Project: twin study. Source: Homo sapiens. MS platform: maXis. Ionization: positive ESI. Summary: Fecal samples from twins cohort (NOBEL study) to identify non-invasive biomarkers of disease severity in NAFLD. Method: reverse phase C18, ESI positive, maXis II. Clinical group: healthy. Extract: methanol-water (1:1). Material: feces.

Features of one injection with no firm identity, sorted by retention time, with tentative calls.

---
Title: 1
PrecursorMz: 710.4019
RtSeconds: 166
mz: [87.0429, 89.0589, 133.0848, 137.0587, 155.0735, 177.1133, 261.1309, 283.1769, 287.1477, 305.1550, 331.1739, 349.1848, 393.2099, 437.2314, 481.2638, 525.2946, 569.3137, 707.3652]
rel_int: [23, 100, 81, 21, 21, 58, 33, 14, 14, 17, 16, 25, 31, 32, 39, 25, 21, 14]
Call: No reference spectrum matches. No formula scored well. Low-mass fragments fit 89.0589 C4H9O2+, 87.0429 C4H7O2+. Commonly read as 89.0589 (polyethylene glycol unit), though other structures fit.

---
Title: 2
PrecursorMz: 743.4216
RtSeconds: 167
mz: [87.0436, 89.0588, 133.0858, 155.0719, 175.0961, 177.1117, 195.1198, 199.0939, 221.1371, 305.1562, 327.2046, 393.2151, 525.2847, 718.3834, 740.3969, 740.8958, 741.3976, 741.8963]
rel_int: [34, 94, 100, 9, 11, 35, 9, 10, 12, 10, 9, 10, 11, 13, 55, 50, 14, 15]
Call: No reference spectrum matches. No formula scored well. Low-mass fragments fit 89.0588 C4H9O2+, 87.0436 C4H7O2+. Commonly read as 89.0588 (polyethylene glycol unit), though other structures fit.

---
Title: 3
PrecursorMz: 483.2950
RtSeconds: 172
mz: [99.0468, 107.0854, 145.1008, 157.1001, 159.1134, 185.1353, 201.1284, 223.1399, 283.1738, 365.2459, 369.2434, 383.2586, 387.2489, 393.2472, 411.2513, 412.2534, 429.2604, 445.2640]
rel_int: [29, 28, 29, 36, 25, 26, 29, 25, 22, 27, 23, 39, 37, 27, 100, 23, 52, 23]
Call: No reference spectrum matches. No formula scored well. Low-mass fragments fit 157.1001 C12H13+, 145.1008 C11H13+, 107.0854 C8H11+.
